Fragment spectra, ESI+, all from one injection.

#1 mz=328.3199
(72.0813,100) "C4H10N+"
(85.1006,14) "C6H13+"
(90.0926,12)
(109.1031,13)
(150.0909,12)
(160.0279,7)
(210.9153,9)
(283.2599,48)
(295.1248,12)
(328.3177,8) "precursor"
-> Tentative composition C20H42NO2+. This spectrum alone may not be enough to confirm it. (p = 0.76).
Structure candidates for C20H41NO2 [M+H]+, most likely first: 1-(dimethylamino)ethyl hexadecanoate, CCCCCCCCCCCCCCCC(=O)OC(C)N(C)C 13%; 2-(dimethylamino)ethyl hexadecanoate, CCCCCCCCCCCCCCCC(=O)OCCN(C)C 10%; other 77%

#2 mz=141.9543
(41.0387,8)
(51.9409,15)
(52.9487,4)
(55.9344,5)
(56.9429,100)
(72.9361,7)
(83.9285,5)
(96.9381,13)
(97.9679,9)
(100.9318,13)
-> Reads as inorganic or metal-containing ion. (p = 0.80).

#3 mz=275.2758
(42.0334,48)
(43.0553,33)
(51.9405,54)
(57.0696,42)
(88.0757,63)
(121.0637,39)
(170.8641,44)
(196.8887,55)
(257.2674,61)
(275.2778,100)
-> Fragments with one fitting formula: 57.0696 C4H9+, 42.0334 C2H4N+.

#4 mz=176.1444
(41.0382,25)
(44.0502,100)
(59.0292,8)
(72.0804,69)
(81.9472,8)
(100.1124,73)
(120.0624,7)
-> Fragments with one fitting formula: 72.0804 C4H10N+, 44.0502 C2H6N+, 41.0382 C3H5+.

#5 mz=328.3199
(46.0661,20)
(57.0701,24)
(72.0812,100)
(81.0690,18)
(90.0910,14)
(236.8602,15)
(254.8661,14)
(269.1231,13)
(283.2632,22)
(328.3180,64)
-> Neutral losses: C2H7N to 283.2632. Candidate ion formulas, none certain: C20H42NO2+ (score 0.64, explains 42%). The first would be C20H41NO2 as [M+H]+. If C20H42NO2+: main product ions: 283.2632 C18H35O2+, 90.0910 C4H12NO+, 81.0690 C6H9+, 72.0812 C4H10N+, 57.0701 C4H9+, 46.0661 C2H8N+.

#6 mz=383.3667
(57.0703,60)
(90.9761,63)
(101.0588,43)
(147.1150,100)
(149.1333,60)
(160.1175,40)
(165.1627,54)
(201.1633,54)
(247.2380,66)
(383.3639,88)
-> Fragments with one fitting formula: 165.1627 C12H21+, 57.0703 C4H9+.

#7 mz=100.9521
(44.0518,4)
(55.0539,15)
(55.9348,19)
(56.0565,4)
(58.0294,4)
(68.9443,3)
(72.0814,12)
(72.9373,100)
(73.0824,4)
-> Unassigned.

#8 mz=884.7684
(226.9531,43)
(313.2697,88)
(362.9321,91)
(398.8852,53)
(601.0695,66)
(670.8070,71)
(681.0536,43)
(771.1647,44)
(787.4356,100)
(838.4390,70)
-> Tentative composition C56H102NO6+.

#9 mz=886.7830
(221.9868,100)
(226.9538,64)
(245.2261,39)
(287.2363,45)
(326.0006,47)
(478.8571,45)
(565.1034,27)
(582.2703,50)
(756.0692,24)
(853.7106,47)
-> Tentative composition C56H104NO6+. Much of the strong signal is not assigned to this ion.

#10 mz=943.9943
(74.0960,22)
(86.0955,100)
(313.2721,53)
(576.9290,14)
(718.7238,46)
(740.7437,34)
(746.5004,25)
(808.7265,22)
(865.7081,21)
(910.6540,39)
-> Fragments with one fitting formula: 86.0955 C5H12N+, 74.0960 C4H12N+.

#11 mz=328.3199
(71.0864,11) "C5H11+"
(72.0815,100) "C4H10N+"
(90.0905,26) "C4H12NO+"
(98.9856,11)
(123.0406,11)
(241.1522,13)
(260.9449,12)
(279.0991,15)
(283.2609,70)
(328.3166,23)
-> Tentative composition C20H42NO2+. This spectrum alone may not be enough to confirm it. (p = 0.69).
Structure candidates for C20H41NO2 [M+H]+, most likely first: 1-(dimethylamino)ethyl hexadecanoate, CCCCCCCCCCCCCCCC(=O)OC(C)N(C)C 12%; 2-(dimethylamino)ethyl hexadecanoate, CCCCCCCCCCCCCCCC(=O)OCCN(C)C 9%; other 79%

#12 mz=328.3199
(72.0808,100) "C4H10N+"
(90.0636,15)
(90.0910,14) "C4H12NO+"
(95.0469,8)
(98.9838,32)
(102.1276,8) "C6H16N+"
(150.0857,8)
(206.9180,12)
(283.2650,41)
(328.3156,19)
-> Tentative composition C20H42NO2+. This spectrum alone may not be enough to confirm it. (p = 0.73).
Structure candidates for C20H41NO2 [M+H]+, most likely first: 1-(dimethylamino)ethyl hexadecanoate, CCCCCCCCCCCCCCCC(=O)OC(C)N(C)C 12%; 2-(dimethylamino)ethyl hexadecanoate, CCCCCCCCCCCCCCCC(=O)OCCN(C)C 9%; other 79%

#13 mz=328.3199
(64.9781,10)
(72.0816,99) "C4H10N+"
(88.9759,14)
(90.0909,55) "C4H12NO+"
(98.9830,23)
(161.0886,10)
(257.1718,16)
(280.1094,13)
(283.2622,100) "C18H35O2+ (loss of C2H7N)"
(297.0327,20)
-> Tentative composition C20H42NO2+. This spectrum alone may not be enough to confirm it. (p = 0.75).
Structure candidates for C20H41NO2 [M+H]+, most likely first: 1-(dimethylamino)ethyl hexadecanoate, CCCCCCCCCCCCCCCC(=O)OC(C)N(C)C 12%; 2-(dimethylamino)ethyl hexadecanoate, CCCCCCCCCCCCCCCC(=O)OCCN(C)C 9%; other 79%

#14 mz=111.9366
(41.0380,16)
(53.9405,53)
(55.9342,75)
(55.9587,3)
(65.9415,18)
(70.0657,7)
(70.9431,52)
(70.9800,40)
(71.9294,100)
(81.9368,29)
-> Reads as inorganic or metal-containing ion. (p = 0.80).

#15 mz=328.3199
(72.0814,100) "C4H10N+"
(90.0906,30) "C4H12NO+"
(98.9844,58)
(137.0933,7)
(180.0425,13)
(240.8680,7)
(283.2626,78) "C18H35O2+ (loss of C2H7N)"
(284.2599,8)
(313.0774,7)
(328.3222,16) "precursor"
-> Tentative composition C20H42NO2+. This spectrum alone may not be enough to confirm it. (p = 0.74).
Structure candidates for C20H41NO2 [M+H]+, most likely first: 1-(dimethylamino)ethyl hexadecanoate, CCCCCCCCCCCCCCCC(=O)OC(C)N(C)C 12%; 2-(dimethylamino)ethyl hexadecanoate, CCCCCCCCCCCCCCCC(=O)OCCN(C)C 9%; other 79%

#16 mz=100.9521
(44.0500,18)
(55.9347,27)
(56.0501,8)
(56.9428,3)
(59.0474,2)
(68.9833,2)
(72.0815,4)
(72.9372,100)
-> No annotation.

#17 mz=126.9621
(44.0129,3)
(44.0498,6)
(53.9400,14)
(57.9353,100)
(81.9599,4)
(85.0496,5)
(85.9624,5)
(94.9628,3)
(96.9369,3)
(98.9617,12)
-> Reads as inorganic or metal-containing ion. (p = 0.80).

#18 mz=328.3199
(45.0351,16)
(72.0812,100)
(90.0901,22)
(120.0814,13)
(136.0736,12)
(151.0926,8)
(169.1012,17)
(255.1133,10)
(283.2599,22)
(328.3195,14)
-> Composition C20H42NO2+; not identified further.

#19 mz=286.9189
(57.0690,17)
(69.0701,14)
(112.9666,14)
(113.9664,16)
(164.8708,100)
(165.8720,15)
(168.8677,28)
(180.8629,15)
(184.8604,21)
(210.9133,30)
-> Reads as inorganic or metal-containing ion. (p = 0.65).

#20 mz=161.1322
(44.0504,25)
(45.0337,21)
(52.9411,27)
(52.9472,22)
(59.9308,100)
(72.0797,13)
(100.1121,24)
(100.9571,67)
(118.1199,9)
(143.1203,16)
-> Not annotated.

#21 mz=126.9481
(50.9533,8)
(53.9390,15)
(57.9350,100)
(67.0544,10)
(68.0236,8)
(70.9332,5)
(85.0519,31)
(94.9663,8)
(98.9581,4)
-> Reads as inorganic or metal-containing ion. (p = 0.80).

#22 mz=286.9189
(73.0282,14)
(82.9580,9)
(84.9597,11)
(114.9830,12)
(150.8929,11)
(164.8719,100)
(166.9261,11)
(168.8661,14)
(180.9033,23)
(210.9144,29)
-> Reads as inorganic or metal-containing ion. (p = 0.65).

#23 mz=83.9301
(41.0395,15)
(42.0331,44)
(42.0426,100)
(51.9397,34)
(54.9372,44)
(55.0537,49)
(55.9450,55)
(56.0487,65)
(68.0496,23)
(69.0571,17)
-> Not annotated.

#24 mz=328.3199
(57.0703,11) "C4H9+"
(64.9766,10)
(72.0808,100) "C4H10N+"
(85.1018,15) "C6H13+"
(90.0915,29) "C4H12NO+"
(98.9837,26)
(147.0547,12)
(211.9123,17)
(257.1641,13)
(283.2620,23) "C18H35O2+ (loss of C2H7N)"
-> Tentative composition C20H42NO2+. This spectrum alone may not be enough to confirm it. (p = 0.76).
Structure candidates for C20H41NO2 [M+H]+, most likely first: 1-(dimethylamino)ethyl hexadecanoate, CCCCCCCCCCCCCCCC(=O)OC(C)N(C)C 13%; 2-(dimethylamino)ethyl hexadecanoate, CCCCCCCCCCCCCCCC(=O)OCCN(C)C 10%; other 77%

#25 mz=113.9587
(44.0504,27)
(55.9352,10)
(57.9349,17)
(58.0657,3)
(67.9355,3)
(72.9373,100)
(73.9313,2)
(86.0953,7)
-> Reads as inorganic or metal-containing ion. (p = 0.80).

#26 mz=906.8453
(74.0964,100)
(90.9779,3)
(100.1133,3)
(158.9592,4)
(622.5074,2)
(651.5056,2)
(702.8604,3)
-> Tentative composition C57H112NO6+. (p = 0.74).

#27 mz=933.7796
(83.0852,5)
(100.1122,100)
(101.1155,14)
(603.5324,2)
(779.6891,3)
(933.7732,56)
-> Fragments with one fitting formula: 100.1122 C6H14N+, 83.0852 C6H11+.

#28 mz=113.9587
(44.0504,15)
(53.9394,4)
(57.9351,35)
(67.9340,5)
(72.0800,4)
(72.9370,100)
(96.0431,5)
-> Reads as inorganic or metal-containing ion. (p = 0.80).

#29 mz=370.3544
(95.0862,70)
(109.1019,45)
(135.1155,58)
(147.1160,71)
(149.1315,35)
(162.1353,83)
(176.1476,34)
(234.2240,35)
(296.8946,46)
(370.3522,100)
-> Fragments with one fitting formula: 149.1315 C11H17+, 147.1160 C11H15+, 95.0862 C7H11+.

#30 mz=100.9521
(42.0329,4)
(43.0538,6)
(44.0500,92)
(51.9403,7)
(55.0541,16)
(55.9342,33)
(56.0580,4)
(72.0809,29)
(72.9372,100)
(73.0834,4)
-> Unassigned.

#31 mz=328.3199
(57.0696,12) "C4H9+"
(72.0811,100) "C4H10N+"
(90.0909,28) "C4H12NO+"
(93.9894,12)
(95.0860,19) "C7H11+"
(98.9831,16)
(239.0883,24)
(273.1241,22)
(283.2615,41) "C18H35O2+ (loss of C2H7N)"
(328.3229,20) "precursor"
-> Tentative composition C20H42NO2+. This spectrum alone may not be enough to confirm it. (p = 0.75).
Structure candidates for C20H41NO2 [M+H]+, most likely first: 1-(dimethylamino)ethyl hexadecanoate, CCCCCCCCCCCCCCCC(=O)OC(C)N(C)C 12%; 2-(dimethylamino)ethyl hexadecanoate, CCCCCCCCCCCCCCCC(=O)OCCN(C)C 9%; other 79%

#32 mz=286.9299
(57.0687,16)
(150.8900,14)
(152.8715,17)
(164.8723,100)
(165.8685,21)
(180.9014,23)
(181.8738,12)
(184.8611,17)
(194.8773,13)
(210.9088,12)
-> Reads as inorganic or metal-containing ion. (p = 0.65).

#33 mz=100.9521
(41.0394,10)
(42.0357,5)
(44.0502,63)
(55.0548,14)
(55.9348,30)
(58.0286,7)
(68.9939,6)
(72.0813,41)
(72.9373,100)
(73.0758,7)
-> No confident match or formula.

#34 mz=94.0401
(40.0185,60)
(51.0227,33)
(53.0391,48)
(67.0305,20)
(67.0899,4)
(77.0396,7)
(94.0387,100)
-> Tentative composition C4H4N3+. This spectrum alone may not be enough to confirm it.

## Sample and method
Organism or sample type: Homo sapiens
Mass spectrometer: 6545 Q-TOF LC/MS
Data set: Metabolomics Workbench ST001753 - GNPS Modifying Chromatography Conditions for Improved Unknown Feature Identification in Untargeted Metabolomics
Keywords: GNPS
